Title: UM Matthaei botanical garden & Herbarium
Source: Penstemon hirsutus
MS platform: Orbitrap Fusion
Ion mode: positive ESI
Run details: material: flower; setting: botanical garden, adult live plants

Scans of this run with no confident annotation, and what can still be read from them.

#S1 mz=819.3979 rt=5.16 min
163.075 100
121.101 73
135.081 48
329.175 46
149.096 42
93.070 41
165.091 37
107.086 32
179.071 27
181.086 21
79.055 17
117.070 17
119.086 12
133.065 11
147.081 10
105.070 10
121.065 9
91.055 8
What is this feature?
Fragments with one fitting formula: 135.081 C9H11O+, 121.101 C9H13+, 121.065 C8H9O+, 119.086 C9H11+, 117.070 C9H9+, 107.086 C8H11+, 105.070 C8H9+, 93.070 C7H9+, 91.055 C7H7+, 79.055 C6H7+. Formula: undetermined. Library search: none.

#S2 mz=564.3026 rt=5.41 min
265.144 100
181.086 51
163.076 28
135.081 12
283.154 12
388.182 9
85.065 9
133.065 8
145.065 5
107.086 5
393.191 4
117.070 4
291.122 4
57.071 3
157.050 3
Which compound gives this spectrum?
Fragments with one fitting formula: 135.081 C9H11O+, 85.065 C5H9O+. Formula: undetermined. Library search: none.

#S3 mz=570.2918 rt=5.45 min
329.175 100
121.101 53 C9H13+
163.075 48 C10H11O2+
149.096 27 C10H13O+
181.086 19 C10H13O3+
93.070 17 C7H9+
107.086 16 C8H11+
135.081 13 C9H11O+
165.091 6 C10H13O2+
79.055 5 C6H7+
452.197 4
167.107 4
570.288 3 C26H45NNaO11+ (precursor)
133.065 3
117.070 3
What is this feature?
Tentative composition C26H45NNaO11+. Another ion of the same compound would help confirm this. Estimated probability 0.75.

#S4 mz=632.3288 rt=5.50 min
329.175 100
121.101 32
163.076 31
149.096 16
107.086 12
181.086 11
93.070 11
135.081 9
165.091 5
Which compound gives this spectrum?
Tentative formulas, best first: C30H50NO13+ (98% of fragment height). Top candidate: [M+NH4]+ of C30H46O13. Assuming C30H50NO13+: fragments: 329.175 C20H25O4+, 181.086 C10H13O3+, 165.091 C10H13O2+, 163.076 C10H11O2+, 149.096 C10H13O+, 135.081 C9H11O+, 121.101 C9H13+, 107.086 C8H11+, 93.070 C7H9+. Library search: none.

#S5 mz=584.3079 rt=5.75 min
329.175 100 C20H25O4+
121.102 45 C9H13+
163.076 42 C10H11O2+
149.096 21 C10H13O+
107.086 19 C8H11+
93.070 17 C7H9+
135.081 13 C9H11O+
181.086 13 C10H13O3+
165.091 6 C10H13O2+
79.055 6 C6H7+
Which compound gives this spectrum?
Likely formula C29H42O11 ([M+NH4]+, ion C29H46NO11+). A better scan would help confirm this. Estimated probability 0.73.

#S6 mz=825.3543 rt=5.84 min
723.284 100
825.350 66 C38H58NaO18+ (precursor)
369.152 52 C16H26NaO8+
549.230 31 C26H38NaO11+
533.237 19
531.220 12 C26H36NaO10+
203.053 10 C6H12NaO6+
691.262 10 C32H44NaO15+ (C6H14O3 lost)
145.065 6 C10H9O+
138.149 5
163.076 5 C10H11O2+
377.123 5
121.102 4 C9H13+
316.708 4
147.081 4
95.932 4
71.027 3
What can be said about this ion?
Likely formula C38H58O18 ([M+Na]+, ion C38H58NaO18+). Estimated probability 0.78.

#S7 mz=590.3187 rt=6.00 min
349.202 100 C20H29O5+
163.075 42 C10H11O2+
123.117 42 C9H15+
169.123 31 C10H17O2+
375.181 24
151.112 17 C10H15O+
181.086 17 C10H13O3+
187.133 17 C10H19O3+
81.070 14 C6H9+
135.081 11 C9H11O+
193.087 10 C11H13O3+
95.086 9 C7H11+
157.050 6 C7H9O4+
82.921 6
165.092 6 C10H13O2+
408.440 5
Which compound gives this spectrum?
Tentative composition C28H48NO12+. A better scan would help confirm this. Estimated probability 0.74.

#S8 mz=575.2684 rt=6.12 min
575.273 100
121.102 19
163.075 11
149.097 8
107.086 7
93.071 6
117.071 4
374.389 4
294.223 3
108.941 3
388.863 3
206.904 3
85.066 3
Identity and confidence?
Fragments with one fitting formula: 149.097 C10H13O+, 121.102 C9H13+, 107.086 C8H11+, 93.071 C7H9+, 85.066 C5H9O+. Formula: undetermined. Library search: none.

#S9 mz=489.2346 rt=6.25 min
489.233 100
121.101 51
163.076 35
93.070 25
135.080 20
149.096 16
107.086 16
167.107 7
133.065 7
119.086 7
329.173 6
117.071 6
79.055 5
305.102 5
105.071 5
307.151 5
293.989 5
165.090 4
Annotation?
Fragments with one fitting formula: 149.096 C10H13O+, 121.101 C9H13+, 119.086 C9H11+, 117.071 C9H9+, 107.086 C8H11+, 105.071 C8H9+, 93.070 C7H9+, 79.055 C6H7+. Tentative formulas, best first: C24H33N4O7+ (87% of fragment height). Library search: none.

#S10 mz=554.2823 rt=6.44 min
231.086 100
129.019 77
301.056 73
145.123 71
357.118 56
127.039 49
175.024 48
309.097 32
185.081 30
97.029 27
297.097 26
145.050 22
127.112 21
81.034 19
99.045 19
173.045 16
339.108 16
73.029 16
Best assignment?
Fragments with one fitting formula: 145.123 C8H17O2+, 127.112 C8H15O+, 127.039 C6H7O3+, 99.045 C5H7O2+, 97.029 C5H5O2+, 81.034 C5H5O+, 73.029 C3H5O2+. Formula: undetermined. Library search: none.

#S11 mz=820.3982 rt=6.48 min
193.086 100 C11H13O3+
359.185 18 C21H27O5+
179.071 13 C10H11O3+
247.117 12 C11H19O6+
161.060 9 C10H9O2+
191.070 9 C11H11O3+
211.096 8 C11H15O4+
229.107 4
149.096 3
What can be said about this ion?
Tentative composition C38H62NO18+. A better scan would help confirm this. Estimated probability 0.66.

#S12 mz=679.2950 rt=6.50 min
679.295 100 C32H48NaO14+ (precursor)
481.203 37 C22H34NaO10+ (C10H14O4 lost)
89.060 13 C4H9O2+
315.106 9 C12H20NaO8+
405.191 6 C22H29O7+
237.974 6
103.967 6
452.983 6
149.990 5
Identity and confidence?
Tentative composition C32H48NaO14+. Estimated probability 0.66.

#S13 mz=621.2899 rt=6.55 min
621.289 100 C30H46NaO12+ (precursor)
547.216 75 C26H36NaO11+ (C4H10O lost)
367.137 41 C16H24NaO8+
387.180 6
201.037 6 C6H10NaO6+
344.308 3
461.259 3 C19H41O12+ (C11H5Na lost)
546.339 3
334.089 3
215.248 3
295.765 3
93.070 2
135.081 2
Which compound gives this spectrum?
Tentative composition C30H46NaO12+. Estimated probability 0.58.

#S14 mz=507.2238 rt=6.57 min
123.117 100 C9H15+
81.071 30 C6H9+
163.075 18 C10H11O2+
141.127 17 C9H17O+
85.029 14 C4H5O2+
151.112 14 C10H15O+
135.081 10 C9H11O+
121.101 9 C9H13+
253.144 8 C14H21O4+
95.086 6 C7H11+
107.086 5 C8H11+
93.071 5 C7H9+
169.123 5 C10H17O2+
149.096 5 C10H13O+
179.107 4
117.071 4
What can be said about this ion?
Tentative composition C26H35O10+. Estimated probability 0.82.

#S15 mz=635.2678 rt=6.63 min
635.267 100 C30H44NaO13+ (precursor)
437.179 27 C20H30NaO9+ (C10H14O4 lost)
89.060 16 C4H9O2+
133.086 8 C6H13O3+
291.232 7 C19H31O2+
85.101 5 C6H13+
422.499 4
632.751 4
366.313 4
558.573 4
502.442 3
554.834 3
167.179 3 C12H23+
198.951 3
196.102 3
52.057 2
Identity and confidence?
Tentative composition C30H44NaO13+. Estimated probability 0.64.

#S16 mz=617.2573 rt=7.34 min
617.257 100 C30H42NaO12+ (precursor)
437.181 21
223.130 15 C11H20NaO3+
177.089 14 C9H14NaO2+
193.120 10 C10H18NaO2+
133.087 7 C6H13O3+
427.806 6
471.805 5
382.134 5
89.060 5 C4H9O2+
253.141 4 C12H22NaO4+
158.825 4
52.932 4
104.082 4
116.084 4
69.070 4 C5H9+
57.070 3 C4H9+
Which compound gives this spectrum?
Tentative composition C30H42NaO12+. Estimated probability 0.81.

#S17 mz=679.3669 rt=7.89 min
679.366 100 C34H56NaO12+ (precursor)
369.152 79 C16H26NaO8+
203.053 15 C6H12NaO6+
What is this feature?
Tentative composition C34H56NaO12+. Estimated probability 0.83.

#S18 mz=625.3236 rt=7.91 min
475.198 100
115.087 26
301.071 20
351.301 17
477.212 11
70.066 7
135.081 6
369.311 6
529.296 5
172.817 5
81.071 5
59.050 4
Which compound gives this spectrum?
Fragments with one fitting formula: 135.081 C9H11O+, 115.087 C5H11N2O+, 70.066 C4H8N+. Formula: undetermined. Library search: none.
